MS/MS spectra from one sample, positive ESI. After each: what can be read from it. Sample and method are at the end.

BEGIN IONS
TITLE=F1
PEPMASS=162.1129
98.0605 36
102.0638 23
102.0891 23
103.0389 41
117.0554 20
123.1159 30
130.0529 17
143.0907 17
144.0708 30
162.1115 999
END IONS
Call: Composition C7H16NO3+; not identified further. tR 0.3 min.

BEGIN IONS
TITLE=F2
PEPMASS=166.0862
84.9597 119
118.9408 43
120.0802 999 C8H10N+ (CH2O2 lost)
121.0841 87
125.9861 49
131.0493 73 C9H7O+ (H2O + NH3 lost)
143.9952 58
149.0593 64 C9H9O2+ (NH3 lost)
166.0856 805 C9H12NO2+ precursor
END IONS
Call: Composition C9H12NO2+; not identified further. This scan alone may not settle the call. tR 1.0 min.
Ranked candidates: Cinnamic acid, O=C(O)C=Cc1ccccc1 as [M+NH4]+ (24%); Phenylalanine, NC(Cc1ccccc1)C(=O)O as [M+H]+ (10%); none of these (66%)

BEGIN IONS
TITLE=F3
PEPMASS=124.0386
80.0517 85
96.0450 106 C5H6NO+ (CO lost)
124.0381 999 C6H6NO2+ precursor
END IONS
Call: [M+H]+ of C6H5NO2, probably nicotinic acid, O=C(O)c1cccnc1. tR 1.5 min.
Ranked candidates for C6H5NO2 [M+H]+: nicotinic acid, O=C(O)c1cccnc1 (76%); Isonicotinic acid, O=C(O)c1ccncc1 (10%); none of these (14%)

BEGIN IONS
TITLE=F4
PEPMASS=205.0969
132.0795 63
144.0804 73 C10H10N+ (CH3NO2 lost)
146.0599 219 C9H8NO+ (C2H5NO lost)
188.0706 999 C11H10NO2+ (NH3 lost)
189.0737 134
205.0975 331 C11H13N2O2+ precursor
END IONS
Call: [M+H]+ of C11H12N2O2, probably Tryptophan, NC(Cc1c[nH]c2ccccc12)C(=O)O. Class: Indoles and derivatives. tR 1.6 min.
Ranked candidates for C11H12N2O2 [M+H]+: Tryptophan, NC(Cc1c[nH]c2ccccc12)C(=O)O (84%); none of these (16%)

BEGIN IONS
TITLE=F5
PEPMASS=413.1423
119.0325 100
136.0621 546
162.0432 538
163.0383 88
229.1595 61
281.1011 999 C10H13N6O4+
281.9924 61
292.9919 79
333.9898 65
413.1435 106 C15H21N6O8+ precursor
END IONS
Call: [M+H]+ of C15H20N6O8; probably N6-Threonylcarbamoyladenosine, CC(O)C(NC(=O)Nc1ncnc2c1ncn2C1OC(CO)C(O)C1O)C(=O)O or a near isomer. tR 1.7 min.
Ranked candidates for C15H20N6O8 [M+H]+: N6-Threonylcarbamoyladenosine, CC(O)C(NC(=O)Nc1ncnc2c1ncn2C1OC(CO)C(O)C1O)C(=O)O (47%); CC(O)C(NC(=O)Nc1ncnc2c1ncn2C1(CO)OCC(O)C1O)C(=O)O (13%); CC(O)C(NC(=O)Nc1ncnc2c1ncn2C1(O)COC(CO)C1O)C(=O)O (7%); none of these (33%)

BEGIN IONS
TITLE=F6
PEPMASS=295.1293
114.0911 110 C6H12NO+
120.0800 160 C8H10N+
121.0748 110
162.1368 118
166.0874 999 C9H12NO2+
187.0912 169
198.9898 156
222.9837 114
232.0926 295
272.9045 105
END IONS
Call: [M+H]+ of C14H18N2O5; best candidate, uncertain: Glutamylphenylalanine, NC(CCC(=O)NC(Cc1ccccc1)C(=O)O)C(=O)O. tR 1.7 min.
Ranked candidates for C14H18N2O5 [M+H]+: Glutamylphenylalanine, NC(CCC(=O)NC(Cc1ccccc1)C(=O)O)C(=O)O (58%); none of these (42%)

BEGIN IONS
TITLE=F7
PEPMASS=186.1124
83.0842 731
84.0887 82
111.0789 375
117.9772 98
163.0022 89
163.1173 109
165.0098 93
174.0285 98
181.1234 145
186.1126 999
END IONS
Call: Composition C9H16NO3+; not identified further. tR 2.0 min.

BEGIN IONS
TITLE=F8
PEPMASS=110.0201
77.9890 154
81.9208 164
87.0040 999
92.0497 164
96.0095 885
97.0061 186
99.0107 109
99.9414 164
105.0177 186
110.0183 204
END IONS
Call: Likely magnesium adduct ion: MgC2H7O2Na+. This scan alone may not settle the call. tR 2.3 min.

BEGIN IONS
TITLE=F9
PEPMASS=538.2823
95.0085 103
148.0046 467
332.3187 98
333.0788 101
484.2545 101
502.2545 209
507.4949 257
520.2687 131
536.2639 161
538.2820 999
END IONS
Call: Ion C26H45NNaO7S+, likely [M+Na]+ of C26H45NO7S; structure open. tR 2.4 min.

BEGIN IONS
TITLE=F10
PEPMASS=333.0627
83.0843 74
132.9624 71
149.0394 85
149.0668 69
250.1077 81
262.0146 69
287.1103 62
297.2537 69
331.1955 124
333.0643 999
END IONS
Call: Composition C12H14N4NaO4S+; not identified further. This ion alone may not settle the call. tR 2.4 min.

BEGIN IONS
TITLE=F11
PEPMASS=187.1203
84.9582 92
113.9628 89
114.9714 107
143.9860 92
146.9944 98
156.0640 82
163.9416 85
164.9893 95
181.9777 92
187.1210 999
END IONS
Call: Composition C10H16N2Na+; not identified further. This ion alone may not settle the call. tR 2.9 min.

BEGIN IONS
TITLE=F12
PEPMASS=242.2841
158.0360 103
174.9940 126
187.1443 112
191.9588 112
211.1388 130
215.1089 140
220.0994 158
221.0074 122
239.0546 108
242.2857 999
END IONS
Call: Tentative composition C16H36N+. tR 2.9 min.

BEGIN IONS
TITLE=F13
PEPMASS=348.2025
113.0331 88
113.0592 999 C6H9O2+
151.0939 110
217.0316 88
229.9977 130
250.9933 84
255.0578 97
281.0114 81
300.8800 88
305.1245 104
END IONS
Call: Tentative composition C16H30NO7+. tR 3.0 min.
Ranked candidates for C16H26O7 [M+NH4]+: Tetraethylene glycol dimethacrylate, C=C(C)C(=O)OCCOCCOCCOCCOC(=O)C(=C)C (44%); none of these (56%)

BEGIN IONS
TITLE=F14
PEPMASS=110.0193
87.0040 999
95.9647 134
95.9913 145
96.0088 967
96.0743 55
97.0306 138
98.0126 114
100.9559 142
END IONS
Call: Likely magnesium adduct ion: MgC2H7O2Na+. This scan alone may not settle the call. tR 3.1 min.

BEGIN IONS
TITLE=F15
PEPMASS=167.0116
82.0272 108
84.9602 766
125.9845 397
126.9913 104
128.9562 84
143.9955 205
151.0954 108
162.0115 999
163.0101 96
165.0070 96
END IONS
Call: Likely calcium adduct ion: CaC5H7N2O2+. tR 3.3 min.

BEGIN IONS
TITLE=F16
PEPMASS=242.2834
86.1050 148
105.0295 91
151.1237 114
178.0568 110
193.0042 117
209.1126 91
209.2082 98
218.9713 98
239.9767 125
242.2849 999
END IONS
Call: Tentative composition C16H36N+. This scan alone may not settle the call. tR 3.4 min.

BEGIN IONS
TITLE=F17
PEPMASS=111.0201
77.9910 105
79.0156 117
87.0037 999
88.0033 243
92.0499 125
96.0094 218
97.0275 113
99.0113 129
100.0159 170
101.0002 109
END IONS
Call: Formula: undetermined. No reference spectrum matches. tR 4.0 min.

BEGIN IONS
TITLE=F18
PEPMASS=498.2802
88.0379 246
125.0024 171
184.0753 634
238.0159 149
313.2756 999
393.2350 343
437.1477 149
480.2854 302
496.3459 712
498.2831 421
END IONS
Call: A weak lead: LPS 16:0, C22H44NO9P, [M+H]+. tR 4.1 min.

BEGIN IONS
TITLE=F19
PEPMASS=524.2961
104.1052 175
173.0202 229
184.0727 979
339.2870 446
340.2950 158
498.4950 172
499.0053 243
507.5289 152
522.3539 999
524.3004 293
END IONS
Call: Composition C24H47NO9P+; not identified further. This scan alone may not settle the call. tR 4.3 min.

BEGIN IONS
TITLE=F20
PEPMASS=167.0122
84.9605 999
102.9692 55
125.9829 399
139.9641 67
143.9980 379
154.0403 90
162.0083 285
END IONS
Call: Likely inorganic or metal-containing ion. tR 4.4 min.

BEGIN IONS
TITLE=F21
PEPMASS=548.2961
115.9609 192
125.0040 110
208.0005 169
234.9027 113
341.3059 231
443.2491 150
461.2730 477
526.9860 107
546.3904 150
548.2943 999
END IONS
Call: Tentative composition C24H48NNaO9P+. tR 5.0 min.

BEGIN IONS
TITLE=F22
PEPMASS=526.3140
88.0380 117
106.0484 182
155.0105 104 C3H8O5P+
173.0207 100 C3H10O6P+
341.3048 999 C21H41O3+
342.3089 268
354.3001 95 C21H40NO3+
421.2733 133 C21H42O6P+
508.3012 208 C24H47NO8P+ (H2O lost)
526.3157 337 C24H49NO9P+ precursor
END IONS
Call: A weak lead: LPS 18:0, C24H48NO9P, [M+H]+. tR 5.0 min.

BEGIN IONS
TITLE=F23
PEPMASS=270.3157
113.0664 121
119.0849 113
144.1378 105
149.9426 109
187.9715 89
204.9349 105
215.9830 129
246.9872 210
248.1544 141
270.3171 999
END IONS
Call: Tentative composition C18H40N+. tR 5.2 min.

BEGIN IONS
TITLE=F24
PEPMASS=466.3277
232.9434 23
294.2816 42 C19H36NO+
294.3159 321 C20H40N+
295.3134 43
312.3256 124 C20H42NO+
392.2992 42
393.2975 27
423.2850 40 C21H44O6P+ (C2H5N lost)
448.3113 74
466.3289 999 C23H49NO6P+ precursor
END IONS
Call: A weak lead: LPE O-18:1, C23H48NO6P, [M+H]+. tR 5.3 min.

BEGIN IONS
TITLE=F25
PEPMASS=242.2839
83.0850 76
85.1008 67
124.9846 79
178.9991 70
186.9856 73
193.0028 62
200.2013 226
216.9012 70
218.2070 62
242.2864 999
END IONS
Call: Tentative composition C16H36N+. tR 5.3 min.

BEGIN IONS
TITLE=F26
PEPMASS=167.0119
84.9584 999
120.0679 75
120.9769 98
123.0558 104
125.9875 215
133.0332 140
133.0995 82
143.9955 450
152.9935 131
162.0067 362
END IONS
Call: Likely inorganic or metal-containing ion. tR 6.3 min.

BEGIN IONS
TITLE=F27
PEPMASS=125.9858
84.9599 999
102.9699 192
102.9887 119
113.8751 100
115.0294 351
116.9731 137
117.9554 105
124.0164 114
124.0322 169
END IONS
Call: Likely inorganic or metal-containing ion. tR 6.7 min.

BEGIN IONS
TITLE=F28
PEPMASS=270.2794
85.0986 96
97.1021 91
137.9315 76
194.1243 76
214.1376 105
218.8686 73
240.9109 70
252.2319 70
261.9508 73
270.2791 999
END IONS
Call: Tentative composition C17H36NO+. tR 7.3 min.

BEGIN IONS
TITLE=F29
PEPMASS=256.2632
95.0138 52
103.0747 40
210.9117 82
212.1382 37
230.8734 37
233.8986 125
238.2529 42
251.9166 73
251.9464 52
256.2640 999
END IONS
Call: Losses from the precursor: H2O to 238.2529. Formula: undetermined. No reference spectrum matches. tR 7.8 min.

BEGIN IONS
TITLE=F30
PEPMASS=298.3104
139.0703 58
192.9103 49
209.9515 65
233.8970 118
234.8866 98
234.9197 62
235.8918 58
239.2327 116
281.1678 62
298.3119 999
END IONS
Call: Tentative composition C19H40NO+. tR 8.7 min.

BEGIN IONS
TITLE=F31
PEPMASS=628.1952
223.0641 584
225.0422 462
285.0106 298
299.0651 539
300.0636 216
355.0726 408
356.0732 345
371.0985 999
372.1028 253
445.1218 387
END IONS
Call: Likely siloxane background ion. tR 8.9 min.

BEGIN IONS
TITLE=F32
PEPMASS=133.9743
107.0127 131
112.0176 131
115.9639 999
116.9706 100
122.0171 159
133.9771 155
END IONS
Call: Likely inorganic or metal-containing ion. This scan alone may not settle the call. tR 9.3 min.

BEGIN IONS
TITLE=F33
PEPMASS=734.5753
124.9997 123 C2H6O4P+
184.0726 999 C5H15NO4P+
238.2601 93
264.2714 152 C18H34N+
468.0272 83
554.5162 135 C34H68NO4+
572.5303 195
573.5255 152 C38H69O3+
732.5461 268
734.5725 432 C40H81NO8P+ precursor
END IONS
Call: Tentative composition C40H81NO8P+. tR 9.4 min.

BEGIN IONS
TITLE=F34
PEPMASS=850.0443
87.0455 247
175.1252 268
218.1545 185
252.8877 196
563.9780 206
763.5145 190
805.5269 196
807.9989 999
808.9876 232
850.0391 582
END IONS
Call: Losses from the precursor: C3H6 to 807.9989. Formula: undetermined. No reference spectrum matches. tR 11.6 min.

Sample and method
Species: Mus musculus
Acquired on: Bruker impact HD (Q-TOF)
Time: embryonic day 17.5
Title: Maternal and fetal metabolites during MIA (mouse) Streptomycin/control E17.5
